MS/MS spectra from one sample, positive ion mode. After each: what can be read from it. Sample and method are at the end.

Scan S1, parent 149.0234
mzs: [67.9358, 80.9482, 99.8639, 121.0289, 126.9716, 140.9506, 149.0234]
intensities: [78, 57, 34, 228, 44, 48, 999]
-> Ion formula probably C8H5O3+. Retention time: 8.5 min.

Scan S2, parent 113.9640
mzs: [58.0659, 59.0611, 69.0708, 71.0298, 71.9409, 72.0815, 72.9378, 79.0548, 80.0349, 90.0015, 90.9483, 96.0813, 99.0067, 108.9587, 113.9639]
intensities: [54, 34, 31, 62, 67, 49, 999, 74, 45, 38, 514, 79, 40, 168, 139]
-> Likely iron adduct ion: FeC2H4NO+. Retention time: 8.5 min.

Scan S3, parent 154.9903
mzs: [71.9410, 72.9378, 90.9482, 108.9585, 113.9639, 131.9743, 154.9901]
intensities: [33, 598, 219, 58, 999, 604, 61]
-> Reads as inorganic or metal-containing ion. Retention time: 8.6 min.

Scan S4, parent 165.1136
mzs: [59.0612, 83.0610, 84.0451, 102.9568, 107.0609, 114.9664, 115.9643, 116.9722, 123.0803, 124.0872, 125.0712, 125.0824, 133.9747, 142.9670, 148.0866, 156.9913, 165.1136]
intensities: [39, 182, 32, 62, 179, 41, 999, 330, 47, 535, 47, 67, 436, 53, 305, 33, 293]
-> Ion formula probably C8H13N4+. Some main peaks are unassigned, so the spectrum may be mixed. Retention time: 8.6 min.

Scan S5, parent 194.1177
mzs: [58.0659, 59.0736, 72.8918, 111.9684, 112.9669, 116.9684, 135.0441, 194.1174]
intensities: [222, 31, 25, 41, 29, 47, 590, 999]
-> Tentatively (4-carboxyphenyl)methyl-trimethylazanium, C[N+](C)(C)Cc1ccc(C(=O)O)cc1 (C11H16NO2, [M]+). Retention time: 8.7 min.
Peaks: m/z 58.0659 C3H8N+ | m/z 135.0441 C8H7O2+ loss of C3H9N | m/z 194.1174 C11H16NO2+ (precursor)
Candidates for C11H16NO2 [M]+, with the chance of each: 57% (4-carboxyphenyl)methyl-trimethylazanium, C[N+](C)(C)Cc1ccc(C(=O)O)cc1 | 6% (3-carboxyphenyl)methyl-trimethylazanium, C[N+](C)(C)Cc1cccc(C(=O)O)c1 | 37% other

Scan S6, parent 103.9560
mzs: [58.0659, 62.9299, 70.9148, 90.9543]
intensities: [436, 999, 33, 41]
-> Reads as inorganic or metal-containing ion. A better scan would help confirm this. Retention time: 8.7 min.

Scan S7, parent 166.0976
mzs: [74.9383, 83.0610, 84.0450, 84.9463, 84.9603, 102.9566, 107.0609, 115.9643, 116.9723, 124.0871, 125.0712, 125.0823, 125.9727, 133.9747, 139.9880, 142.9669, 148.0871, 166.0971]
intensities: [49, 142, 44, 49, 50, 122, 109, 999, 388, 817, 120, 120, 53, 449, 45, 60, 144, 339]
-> The ion is C8H12N3O+. A better scan would help confirm this. Some main peaks are unassigned, so the spectrum may be mixed. Retention time: 8.7 min.

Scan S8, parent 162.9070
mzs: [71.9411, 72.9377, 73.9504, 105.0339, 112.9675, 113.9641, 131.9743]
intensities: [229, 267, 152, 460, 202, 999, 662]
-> Reads as inorganic or metal-containing ion. Retention time: 8.8 min.

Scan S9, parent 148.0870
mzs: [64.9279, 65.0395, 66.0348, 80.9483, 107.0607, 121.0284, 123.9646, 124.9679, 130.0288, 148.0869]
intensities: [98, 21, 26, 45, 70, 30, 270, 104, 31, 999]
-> Ion formula probably C8H10N3+. Retention time: 8.9 min.

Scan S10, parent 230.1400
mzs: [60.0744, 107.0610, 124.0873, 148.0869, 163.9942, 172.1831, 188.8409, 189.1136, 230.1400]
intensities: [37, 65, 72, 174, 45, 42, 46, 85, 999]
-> Ion formula probably C12H16N5+. Retention time: 9.0 min.
Peaks: m/z 107.0610 C6H7N2+ | m/z 124.0873 C6H10N3+ | m/z 148.0869 C8H10N3+ loss of C4H6N2 | m/z 189.1136 C10H13N4+ loss of C2H3N | m/z 230.1400 C12H16N5+ (precursor)

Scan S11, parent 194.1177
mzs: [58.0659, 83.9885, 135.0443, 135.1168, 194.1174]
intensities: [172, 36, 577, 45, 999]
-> C11H16NO2+; most likely C11H15NO2 as [M+H]+. No structure assigned. Retention time: 9.2 min.
Peaks: m/z 58.0659 C3H8N+ | m/z 135.0443 C8H7O2+ loss of C3H9N | m/z 135.1168 C10H15+ loss of CHNO2 | m/z 194.1174 C11H16NO2+ (precursor)
Candidates for C11H15NO2 [M+H]+, with the chance of each: 10% 1,3-Benzodioxolylbutanamine, CCC(N)Cc1ccc2c(c1)OCO2 | 6% CNC(C)Cc1cccc(C(=O)O)c1 (in silico) | 5% 3-[[ethyl(methyl)amino]methyl]benzoic acid, CCN(C)Cc1cccc(C(=O)O)c1 | 79% other

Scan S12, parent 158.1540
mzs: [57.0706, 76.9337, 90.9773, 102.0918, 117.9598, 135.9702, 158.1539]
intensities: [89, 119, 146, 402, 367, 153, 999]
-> C9H20NO+; most likely C9H19NO as [M+H]+. No structure assigned. Retention time: 9.2 min.

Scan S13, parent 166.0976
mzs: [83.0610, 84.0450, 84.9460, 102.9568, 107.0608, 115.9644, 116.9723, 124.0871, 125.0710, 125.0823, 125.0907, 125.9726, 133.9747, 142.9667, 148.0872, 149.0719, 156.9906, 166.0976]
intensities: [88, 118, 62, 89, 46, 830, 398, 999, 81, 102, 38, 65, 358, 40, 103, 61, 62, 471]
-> The ion is C8H12N3O+. A better scan would help confirm this. Retention time: 9.2 min.

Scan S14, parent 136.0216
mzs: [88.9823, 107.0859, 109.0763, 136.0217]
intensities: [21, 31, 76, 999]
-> Ion formula probably C7H6NS+. Retention time: 9.3 min.

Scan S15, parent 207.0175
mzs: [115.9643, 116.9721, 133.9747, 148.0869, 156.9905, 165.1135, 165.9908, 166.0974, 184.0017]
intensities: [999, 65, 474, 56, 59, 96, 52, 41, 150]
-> Reads as inorganic or metal-containing ion. A better scan would help confirm this. Retention time: 9.4 min.

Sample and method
Mass spectrometer: Q Exactive
Preparation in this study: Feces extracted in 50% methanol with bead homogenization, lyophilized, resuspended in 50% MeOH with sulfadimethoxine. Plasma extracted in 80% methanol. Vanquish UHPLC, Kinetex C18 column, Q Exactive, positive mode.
Material: standard mix of sulfamethazine, sulfamethizole, sulfachloropyridazine, amitriptyline, coumarin 314
Method: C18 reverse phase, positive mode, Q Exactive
Run type: standard
Dataset: ONR Primary - Stool and Plasma
